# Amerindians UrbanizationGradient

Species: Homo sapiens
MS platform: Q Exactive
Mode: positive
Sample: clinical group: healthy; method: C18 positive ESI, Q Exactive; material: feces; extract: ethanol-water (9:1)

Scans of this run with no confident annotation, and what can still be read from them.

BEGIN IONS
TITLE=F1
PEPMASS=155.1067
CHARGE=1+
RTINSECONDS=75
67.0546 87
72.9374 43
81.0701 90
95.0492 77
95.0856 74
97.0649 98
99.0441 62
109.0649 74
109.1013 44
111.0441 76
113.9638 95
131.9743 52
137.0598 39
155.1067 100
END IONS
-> Likely formula C9H14O2 ([M+H]+, ion C9H15O2+).
Peak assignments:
m/z 67.0546 C5H7+ (C4H8O2 lost)
m/z 81.0701 C6H9+ (C3H6O2 lost)
m/z 95.0492 C6H7O+ (C3H8O lost)
m/z 95.0856 C7H11+ (C2H4O2 lost)
m/z 97.0649 C6H9O+ (C3H6O lost)
m/z 99.0441 C5H7O2+ (C4H8 lost)
m/z 109.0649 C7H9O+ (C2H6O lost)
m/z 109.1013 C8H13+ (CH2O2 lost)
m/z 111.0441 C6H7O2+ (C3H8 lost)
m/z 155.1067 C9H15O2+ precursor

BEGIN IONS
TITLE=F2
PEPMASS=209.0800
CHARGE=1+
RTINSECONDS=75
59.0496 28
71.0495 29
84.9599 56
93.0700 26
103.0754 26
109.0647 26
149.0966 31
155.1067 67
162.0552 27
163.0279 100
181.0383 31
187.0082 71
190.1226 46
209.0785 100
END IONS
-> By mass alone: 149.0966 C10H13O+, 93.0700 C7H9+, 71.0495 C4H7O+, 59.0496 C3H7O+. No formula scored well. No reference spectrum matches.

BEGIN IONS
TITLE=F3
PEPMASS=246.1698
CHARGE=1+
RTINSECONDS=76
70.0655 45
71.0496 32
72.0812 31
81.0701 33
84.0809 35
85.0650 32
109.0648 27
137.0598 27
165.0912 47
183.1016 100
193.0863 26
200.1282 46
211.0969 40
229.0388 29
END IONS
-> Tentative composition C12H24NO4+.
Peak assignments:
m/z 71.0496 C4H7O+
m/z 81.0701 C6H9+
m/z 85.0650 C5H9O+
m/z 109.0648 C7H9O+
m/z 165.0912 C10H13O2+ (C2H11NO2 lost)
m/z 183.1016 C10H15O3+ (C2H9NO lost)
m/z 200.1282 C10H18NO3+ (C2H6O lost)

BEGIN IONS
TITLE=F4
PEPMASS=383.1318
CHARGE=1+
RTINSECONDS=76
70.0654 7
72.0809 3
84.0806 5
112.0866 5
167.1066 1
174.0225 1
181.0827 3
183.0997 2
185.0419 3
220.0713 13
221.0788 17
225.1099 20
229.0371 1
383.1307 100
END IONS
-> Neutral losses: C6H10O5 to 221.0788. By mass alone: 112.0866 C5H10N3+, 84.0806 C5H10N+, 72.0809 C4H10N+, 70.0654 C4H8N+. Possible markers: 84.0806 (lysine or pipecolate immonium), 70.0654 (proline immonium). Candidate ion formulas, none certain: C14H19N6O7+ (88% of fragment height). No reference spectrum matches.

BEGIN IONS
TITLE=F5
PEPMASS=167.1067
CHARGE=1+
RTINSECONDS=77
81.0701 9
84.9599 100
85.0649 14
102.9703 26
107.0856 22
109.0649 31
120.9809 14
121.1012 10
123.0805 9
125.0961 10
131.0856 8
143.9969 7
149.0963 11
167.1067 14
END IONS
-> Likely formula C10H14O2 ([M+H]+, ion C10H15O2+). Much of the strong signal is not assigned to this ion.

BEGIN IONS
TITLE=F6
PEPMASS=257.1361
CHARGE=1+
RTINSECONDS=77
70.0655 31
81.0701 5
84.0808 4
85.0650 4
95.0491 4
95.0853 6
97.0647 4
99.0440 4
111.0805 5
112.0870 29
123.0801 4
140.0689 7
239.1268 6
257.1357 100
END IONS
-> Neutral losses: H2O to 239.1268. By mass alone: 95.0853 C7H11+, 84.0808 C5H10N+, 81.0701 C6H9+, 70.0655 C4H8N+. Possible markers: 70.0655 (proline immonium). No formula scored well. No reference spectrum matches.

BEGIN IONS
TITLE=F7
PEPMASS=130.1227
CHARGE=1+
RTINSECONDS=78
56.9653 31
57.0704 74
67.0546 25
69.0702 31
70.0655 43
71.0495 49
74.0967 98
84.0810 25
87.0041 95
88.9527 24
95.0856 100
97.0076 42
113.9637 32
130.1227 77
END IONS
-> Likely formula C7H15NO ([M+H]+, ion C7H16NO+).
Peak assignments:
m/z 57.0704 C4H9+ (C3H7NO lost)
m/z 67.0546 C5H7+ (C2H9NO lost)
m/z 69.0702 C5H9+ (C2H7NO lost)
m/z 70.0655 C4H8N+ (C3H8O lost)
m/z 71.0495 C4H7O+ (C3H9N lost)
m/z 74.0967 C4H12N+ (C3H4O lost)
m/z 84.0810 C5H10N+ (C2H6O lost)
m/z 95.0856 C7H11+ (H2O + NH3 lost)
m/z 130.1227 C7H16NO+ precursor

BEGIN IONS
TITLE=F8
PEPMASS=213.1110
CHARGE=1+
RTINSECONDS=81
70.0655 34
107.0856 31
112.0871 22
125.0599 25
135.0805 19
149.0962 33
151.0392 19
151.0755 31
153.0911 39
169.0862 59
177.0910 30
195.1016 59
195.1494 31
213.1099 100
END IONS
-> Neutral losses: H2O to 195.1016, 2 H2O to 177.0910, C2H4O2 to 153.0911, CH2O2 + H2O to 149.0962. By mass alone: 107.0856 C8H11+, 70.0655 C4H8N+. Possible markers: 70.0655 (proline immonium). No formula scored well. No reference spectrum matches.
